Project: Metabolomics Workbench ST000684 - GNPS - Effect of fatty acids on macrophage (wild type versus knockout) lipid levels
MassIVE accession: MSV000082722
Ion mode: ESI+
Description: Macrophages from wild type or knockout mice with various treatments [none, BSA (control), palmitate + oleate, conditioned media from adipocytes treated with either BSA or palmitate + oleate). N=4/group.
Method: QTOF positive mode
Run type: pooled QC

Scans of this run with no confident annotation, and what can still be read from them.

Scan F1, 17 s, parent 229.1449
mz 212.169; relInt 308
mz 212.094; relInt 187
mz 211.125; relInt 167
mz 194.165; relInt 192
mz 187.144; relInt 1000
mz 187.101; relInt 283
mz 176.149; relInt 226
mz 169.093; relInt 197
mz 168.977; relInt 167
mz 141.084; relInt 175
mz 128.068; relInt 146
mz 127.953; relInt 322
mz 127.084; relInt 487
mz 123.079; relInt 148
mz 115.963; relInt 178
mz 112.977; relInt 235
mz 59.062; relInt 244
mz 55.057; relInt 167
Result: Unassigned.

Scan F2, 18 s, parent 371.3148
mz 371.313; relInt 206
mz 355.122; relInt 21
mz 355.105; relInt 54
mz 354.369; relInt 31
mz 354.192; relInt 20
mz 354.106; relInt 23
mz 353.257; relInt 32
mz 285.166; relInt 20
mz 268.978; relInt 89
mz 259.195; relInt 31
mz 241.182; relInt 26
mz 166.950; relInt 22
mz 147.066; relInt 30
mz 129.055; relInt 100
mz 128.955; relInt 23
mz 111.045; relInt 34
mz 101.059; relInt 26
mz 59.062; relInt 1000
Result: Best ion formula, uncertain: C22H43O4+. This spectrum alone may not be enough to confirm it.

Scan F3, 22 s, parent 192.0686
mz 192.068; relInt 961; annotation C7H14NO3S+ (precursor)
mz 175.097; relInt 134
mz 174.147; relInt 271
mz 174.059; relInt 240; annotation C7H12NO2S+ (H2O lost)
mz 157.121; relInt 182
mz 157.084; relInt 194
mz 150.058; relInt 620; annotation C5H12NO2S+ (C2H2O lost)
mz 148.113; relInt 82
mz 146.063; relInt 345; annotation C6H12NOS+ (CH2O2 lost)
mz 144.065; relInt 1000; annotation C6H10NO3+ (CH4S lost)
mz 138.906; relInt 93
mz 133.032; relInt 424; annotation C5H9O2S+ (C2H5NO lost)
mz 104.052; relInt 520; annotation C4H10NS+ (C3H4O3 lost)
mz 98.098; relInt 87
mz 98.061; relInt 311
mz 80.948; relInt 72
mz 61.012; relInt 244
mz 56.053; relInt 284
Result: [M+H]+ of C7H13NO3S; best candidate, uncertain: N-acetyl-dl-methionine, CSCCC(NC(C)=O)C(=O)O. This spectrum alone may not be enough to confirm it. (p = 0.58).
Candidates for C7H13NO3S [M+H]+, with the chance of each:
N-acetyl-dl-methionine, CSCCC(NC(C)=O)C(=O)O: 0.58
none of these: 0.42

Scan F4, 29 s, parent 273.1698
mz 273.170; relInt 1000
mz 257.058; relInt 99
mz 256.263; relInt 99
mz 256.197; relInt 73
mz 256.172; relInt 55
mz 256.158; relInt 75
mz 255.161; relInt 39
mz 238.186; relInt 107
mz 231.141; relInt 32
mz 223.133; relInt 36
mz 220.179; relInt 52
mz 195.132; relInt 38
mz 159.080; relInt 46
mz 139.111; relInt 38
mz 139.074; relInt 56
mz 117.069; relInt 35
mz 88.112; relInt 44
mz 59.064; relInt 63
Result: Low-mass fragments fit 88.112 C5H14N+.

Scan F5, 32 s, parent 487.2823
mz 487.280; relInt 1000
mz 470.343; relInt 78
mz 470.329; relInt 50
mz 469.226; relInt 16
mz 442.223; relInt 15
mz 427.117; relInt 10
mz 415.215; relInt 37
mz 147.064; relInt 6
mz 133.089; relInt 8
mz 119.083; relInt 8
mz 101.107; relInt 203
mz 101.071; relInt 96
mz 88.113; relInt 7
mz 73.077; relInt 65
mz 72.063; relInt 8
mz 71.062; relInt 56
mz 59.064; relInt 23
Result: Low-mass fragments fit 101.107 C5H13N2+, 101.071 C4H9N2O+, 73.077 C3H9N2+.

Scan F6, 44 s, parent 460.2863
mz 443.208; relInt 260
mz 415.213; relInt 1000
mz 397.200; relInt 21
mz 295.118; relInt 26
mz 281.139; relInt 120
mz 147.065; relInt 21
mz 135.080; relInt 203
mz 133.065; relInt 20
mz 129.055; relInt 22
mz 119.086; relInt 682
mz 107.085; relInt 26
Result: Tentative formulas, best first: C30H38NO3+ (score 0.51, explains 76%). Top candidate: [M+H]+ of C30H37NO3. Under C30H38NO3+: fragment formulas: 135.080 C9H11O+, 119.086 C9H11+.

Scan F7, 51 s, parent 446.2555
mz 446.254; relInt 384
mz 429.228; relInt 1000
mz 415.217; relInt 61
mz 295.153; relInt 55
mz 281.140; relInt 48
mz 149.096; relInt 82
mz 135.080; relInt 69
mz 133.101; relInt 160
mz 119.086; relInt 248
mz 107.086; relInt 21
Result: Mass differences fit NH3 to 429.228. Tentative formulas, best first: C25H36NO6+ (score 0.64, explains 80%); C22H40NO6S+ (score 0.11, explains 80%). Top candidate: [M+NH4]+ of C25H32O6. Under C25H36NO6+: main product ions: 429.228 C25H33O6+, 295.153 C16H23O5+, 149.096 C10H13O+, 135.080 C9H11O+, 133.101 C10H13+, 119.086 C9H11+.

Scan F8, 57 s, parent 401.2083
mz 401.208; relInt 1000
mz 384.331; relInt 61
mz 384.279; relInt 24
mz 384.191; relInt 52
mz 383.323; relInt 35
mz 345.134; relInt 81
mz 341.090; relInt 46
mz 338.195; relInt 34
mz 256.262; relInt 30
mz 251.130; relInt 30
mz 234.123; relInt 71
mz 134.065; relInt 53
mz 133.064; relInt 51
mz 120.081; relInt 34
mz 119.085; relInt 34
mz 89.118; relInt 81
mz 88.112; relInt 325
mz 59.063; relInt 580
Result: Low-mass fragments fit 120.081 C8H10N+, 119.085 C9H11+, 88.112 C5H14N+.

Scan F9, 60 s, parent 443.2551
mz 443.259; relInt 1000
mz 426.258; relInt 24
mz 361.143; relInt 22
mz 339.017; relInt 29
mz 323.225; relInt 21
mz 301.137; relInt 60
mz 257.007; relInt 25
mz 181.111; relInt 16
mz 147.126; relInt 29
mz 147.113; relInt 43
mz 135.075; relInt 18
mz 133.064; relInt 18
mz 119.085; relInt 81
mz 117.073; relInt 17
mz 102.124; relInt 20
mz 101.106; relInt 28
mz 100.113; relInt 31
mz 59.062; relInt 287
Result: Low-mass fragments fit 147.113 C6H15N2O2+, 119.085 C9H11+, 100.113 C6H14N+.

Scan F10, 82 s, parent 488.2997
mz 488.303; relInt 672; annotation C28H42NO6+ (precursor)
mz 471.349; relInt 37
mz 471.275; relInt 1000; annotation C28H39O6+ (NH3 lost)
mz 428.204; relInt 35
mz 421.326; relInt 55
mz 415.211; relInt 994; annotation C24H31O6+ (C4H11N lost)
mz 397.201; relInt 44
mz 391.340; relInt 82
mz 309.174; relInt 77
mz 281.140; relInt 114; annotation C15H21O5+
mz 249.107; relInt 153
mz 231.097; relInt 46
mz 147.065; relInt 51; annotation C6H11O4+
mz 135.079; relInt 157
mz 133.064; relInt 63; annotation C9H9O+
mz 119.086; relInt 554; annotation C9H11+
mz 107.086; relInt 48; annotation C8H11+
mz 74.098; relInt 39
Result: Best ion formula, uncertain: C28H42NO6+. (p = 0.89)

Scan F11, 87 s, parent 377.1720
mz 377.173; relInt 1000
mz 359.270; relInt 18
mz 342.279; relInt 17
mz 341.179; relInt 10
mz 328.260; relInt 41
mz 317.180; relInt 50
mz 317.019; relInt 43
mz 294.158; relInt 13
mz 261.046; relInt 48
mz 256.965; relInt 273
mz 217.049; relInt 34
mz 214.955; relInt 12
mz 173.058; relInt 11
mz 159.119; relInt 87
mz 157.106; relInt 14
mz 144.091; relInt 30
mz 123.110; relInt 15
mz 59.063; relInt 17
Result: Composition C22H26NaO4+; not identified further. This ion alone may not settle the call.

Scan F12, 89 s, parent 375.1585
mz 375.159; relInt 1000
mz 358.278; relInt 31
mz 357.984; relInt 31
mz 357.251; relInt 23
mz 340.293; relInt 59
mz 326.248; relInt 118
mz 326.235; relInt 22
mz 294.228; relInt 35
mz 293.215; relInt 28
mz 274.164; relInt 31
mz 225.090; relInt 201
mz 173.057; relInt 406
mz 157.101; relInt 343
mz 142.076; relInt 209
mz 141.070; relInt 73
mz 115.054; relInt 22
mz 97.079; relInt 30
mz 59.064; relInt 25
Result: Low-mass fragments fit 157.101 C12H13+, 141.070 C11H9+, 115.054 C9H7+.

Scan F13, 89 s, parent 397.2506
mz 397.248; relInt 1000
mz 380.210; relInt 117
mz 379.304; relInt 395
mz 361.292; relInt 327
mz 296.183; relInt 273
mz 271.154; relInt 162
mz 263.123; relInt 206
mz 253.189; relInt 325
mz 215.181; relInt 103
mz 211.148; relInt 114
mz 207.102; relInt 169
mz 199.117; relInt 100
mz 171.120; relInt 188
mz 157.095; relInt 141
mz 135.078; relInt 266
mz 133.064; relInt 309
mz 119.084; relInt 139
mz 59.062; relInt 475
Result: No confident match or formula.

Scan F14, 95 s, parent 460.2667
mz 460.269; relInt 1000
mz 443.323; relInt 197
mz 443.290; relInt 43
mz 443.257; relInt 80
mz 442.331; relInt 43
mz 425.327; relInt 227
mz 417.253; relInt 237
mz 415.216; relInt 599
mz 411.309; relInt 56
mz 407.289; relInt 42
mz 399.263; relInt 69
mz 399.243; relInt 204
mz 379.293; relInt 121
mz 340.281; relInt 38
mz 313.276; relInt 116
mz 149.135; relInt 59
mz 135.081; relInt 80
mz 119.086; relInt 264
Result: Low-mass fragments fit 135.081 C9H11O+, 119.086 C9H11+.

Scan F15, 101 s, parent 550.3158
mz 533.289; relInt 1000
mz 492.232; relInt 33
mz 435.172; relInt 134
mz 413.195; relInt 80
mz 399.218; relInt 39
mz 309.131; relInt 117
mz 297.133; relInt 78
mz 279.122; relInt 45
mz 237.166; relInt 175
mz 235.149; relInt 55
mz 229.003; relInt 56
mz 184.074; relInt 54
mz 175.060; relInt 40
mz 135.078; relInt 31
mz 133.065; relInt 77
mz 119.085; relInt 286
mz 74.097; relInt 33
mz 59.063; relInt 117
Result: Mass differences fit NH3 to 533.289. Low-mass fragments fit 119.085 C9H11+.

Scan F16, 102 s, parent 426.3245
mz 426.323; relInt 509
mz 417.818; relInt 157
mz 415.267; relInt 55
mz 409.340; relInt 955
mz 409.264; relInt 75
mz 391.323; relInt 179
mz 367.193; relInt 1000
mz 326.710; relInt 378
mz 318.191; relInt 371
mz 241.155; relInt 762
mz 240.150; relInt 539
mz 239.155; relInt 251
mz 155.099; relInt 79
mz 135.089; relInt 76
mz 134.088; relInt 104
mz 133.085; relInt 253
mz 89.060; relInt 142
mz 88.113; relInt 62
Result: Best ion formula, uncertain: C24H44NO5+. This spectrum alone may not be enough to confirm it. Some main peaks are unassigned, so the spectrum may be mixed.

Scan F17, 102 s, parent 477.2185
mz 477.217; relInt 582; annotation C22H39O7P2+ (precursor)
mz 435.170; relInt 1000; annotation C19H33O7P2+ (C3H6 lost)
mz 417.158; relInt 50; annotation C19H31O6P2+ (C3H8O lost)
mz 379.109; relInt 185; annotation C15H25O7P2+ (C7H14 lost)
mz 271.050; relInt 22
mz 229.002; relInt 639; annotation C5H11O6P2+
mz 183.041; relInt 286
mz 165.030; relInt 153; annotation C5H10O4P+
mz 147.020; relInt 56; annotation C5H8O3P+
mz 117.009; relInt 71
Result: Best ion formula, uncertain: C22H39O7P2+. Class: Benzene and substituted derivatives. (p = 0.74)

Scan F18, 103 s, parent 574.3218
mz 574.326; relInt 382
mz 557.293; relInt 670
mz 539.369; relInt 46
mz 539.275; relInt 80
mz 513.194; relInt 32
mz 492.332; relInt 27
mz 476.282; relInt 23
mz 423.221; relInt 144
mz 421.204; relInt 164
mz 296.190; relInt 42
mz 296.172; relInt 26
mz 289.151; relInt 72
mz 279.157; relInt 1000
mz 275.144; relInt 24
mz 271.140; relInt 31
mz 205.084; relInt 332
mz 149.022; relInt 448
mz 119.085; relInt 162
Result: Mass differences fit NH3 to 557.293. Low-mass fragments fit 119.085 C9H11+.

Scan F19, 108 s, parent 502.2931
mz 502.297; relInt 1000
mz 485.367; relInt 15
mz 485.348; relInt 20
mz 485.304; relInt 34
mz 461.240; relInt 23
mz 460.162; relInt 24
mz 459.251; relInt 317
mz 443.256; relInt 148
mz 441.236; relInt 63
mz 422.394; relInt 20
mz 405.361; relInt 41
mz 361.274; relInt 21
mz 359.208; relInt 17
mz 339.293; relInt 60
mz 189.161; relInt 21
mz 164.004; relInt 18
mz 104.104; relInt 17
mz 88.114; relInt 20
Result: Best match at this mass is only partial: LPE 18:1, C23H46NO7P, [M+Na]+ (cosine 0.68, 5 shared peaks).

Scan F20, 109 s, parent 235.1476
mz 220.155; relInt 26
mz 220.124; relInt 1000; annotation C17H16+•
mz 219.143; relInt 34
mz 219.119; relInt 86
mz 205.099; relInt 226
mz 193.066; relInt 56
mz 190.081; relInt 96
mz 189.077; relInt 32
mz 179.107; relInt 287
mz 133.063; relInt 27
mz 123.041; relInt 26
mz 57.076; relInt 47
mz 57.069; relInt 56; annotation C4H9+
Result: Best ion formula, uncertain: C18H19+. May be an in-source fragment. (p = 0.75)

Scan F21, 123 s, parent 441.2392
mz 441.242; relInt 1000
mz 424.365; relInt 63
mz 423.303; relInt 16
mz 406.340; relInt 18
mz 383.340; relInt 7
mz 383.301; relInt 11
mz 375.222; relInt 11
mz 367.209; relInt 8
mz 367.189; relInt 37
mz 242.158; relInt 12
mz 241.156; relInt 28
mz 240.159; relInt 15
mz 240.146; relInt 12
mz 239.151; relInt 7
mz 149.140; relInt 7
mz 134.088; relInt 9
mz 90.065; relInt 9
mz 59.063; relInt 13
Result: Low-mass fragments fit 149.140 C5H17N4O+.

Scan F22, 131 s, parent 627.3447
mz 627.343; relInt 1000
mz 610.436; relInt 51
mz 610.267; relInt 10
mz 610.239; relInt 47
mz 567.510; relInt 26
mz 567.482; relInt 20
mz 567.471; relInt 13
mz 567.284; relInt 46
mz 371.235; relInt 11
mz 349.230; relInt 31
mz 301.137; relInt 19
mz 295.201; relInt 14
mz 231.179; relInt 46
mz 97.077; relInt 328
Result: Best ion formula, uncertain: C31H57KO8P+. This ion alone may not settle the call.

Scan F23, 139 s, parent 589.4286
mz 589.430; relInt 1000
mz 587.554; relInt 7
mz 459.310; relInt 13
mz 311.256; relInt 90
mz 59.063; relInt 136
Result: Composition C30H62NaO9+; not identified further. This ion alone may not settle the call.

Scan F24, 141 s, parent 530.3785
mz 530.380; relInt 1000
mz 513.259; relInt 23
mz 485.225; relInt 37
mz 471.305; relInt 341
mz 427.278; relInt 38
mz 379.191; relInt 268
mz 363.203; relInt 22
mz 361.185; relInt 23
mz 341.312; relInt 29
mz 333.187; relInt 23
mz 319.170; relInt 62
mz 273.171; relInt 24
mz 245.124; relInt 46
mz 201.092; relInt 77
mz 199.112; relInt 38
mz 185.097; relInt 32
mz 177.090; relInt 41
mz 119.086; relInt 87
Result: Mass differences fit C3H9N to 471.305. Low-mass fragments fit 119.086 C9H11+.

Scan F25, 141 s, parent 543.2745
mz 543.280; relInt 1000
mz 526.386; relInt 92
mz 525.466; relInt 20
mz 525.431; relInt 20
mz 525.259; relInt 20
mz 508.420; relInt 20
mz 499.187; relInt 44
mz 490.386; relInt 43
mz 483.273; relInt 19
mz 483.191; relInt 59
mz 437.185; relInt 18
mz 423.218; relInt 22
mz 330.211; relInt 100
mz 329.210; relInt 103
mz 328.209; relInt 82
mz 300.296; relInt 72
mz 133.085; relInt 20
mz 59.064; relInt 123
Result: Unassigned.
